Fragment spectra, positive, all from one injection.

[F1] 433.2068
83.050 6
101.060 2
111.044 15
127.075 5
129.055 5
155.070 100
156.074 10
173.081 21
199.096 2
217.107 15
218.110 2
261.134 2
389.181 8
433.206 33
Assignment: Tentatively 1,4,7,14,17,20-hexaoxacyclohexacosane-8,13,21,26-tetrone, O=C1CCCCC(=O)OCCOCCOC(=O)CCCCC(=O)OCCOCCO1 (C20H32O10, [M+H]+). Class: Carboxylic acids and derivatives. (p = 0.67). Eluted at 0.5 min.
Assigned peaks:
  83.050: C5H7O+
  111.044: C6H7O2+
  127.075: C7H11O2+
  129.055: C6H9O3+
  155.070: C8H11O3+
  173.081: C8H13O4+
  217.107: C10H17O5+
  389.181: C18H29O9+ (C2H4O lost)
  433.206: C20H33O10+ precursor
Possible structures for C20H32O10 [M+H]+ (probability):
  1,4,7,14,17,20-hexaoxacyclohexacosane-8,13,21,26-tetrone, O=C1CCCCC(=O)OCCOCCOC(=O)CCCCC(=O)OCCOCCO1 (0.67)
  not listed (0.33)

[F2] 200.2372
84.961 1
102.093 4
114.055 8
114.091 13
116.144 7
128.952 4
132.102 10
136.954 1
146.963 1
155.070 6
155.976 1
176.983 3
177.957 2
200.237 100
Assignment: Composition C13H30N+; not identified further. Eluted at 0.5 min.

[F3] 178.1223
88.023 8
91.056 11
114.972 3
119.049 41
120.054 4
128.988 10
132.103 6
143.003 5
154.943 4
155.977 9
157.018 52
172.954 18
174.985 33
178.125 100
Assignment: Best ion formula, uncertain: C11H16NO+. This scan alone may not settle the call. Eluted at 0.5 min.

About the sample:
Organism or sample type: Homo sapiens
Mass spectrometer: Q Exactive
Study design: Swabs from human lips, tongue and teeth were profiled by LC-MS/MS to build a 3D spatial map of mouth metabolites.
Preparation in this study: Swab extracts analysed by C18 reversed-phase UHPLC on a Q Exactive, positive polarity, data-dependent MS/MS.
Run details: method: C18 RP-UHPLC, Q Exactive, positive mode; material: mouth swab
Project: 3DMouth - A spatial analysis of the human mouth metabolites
Keywords: Human, Swab, Mouth, Teeth
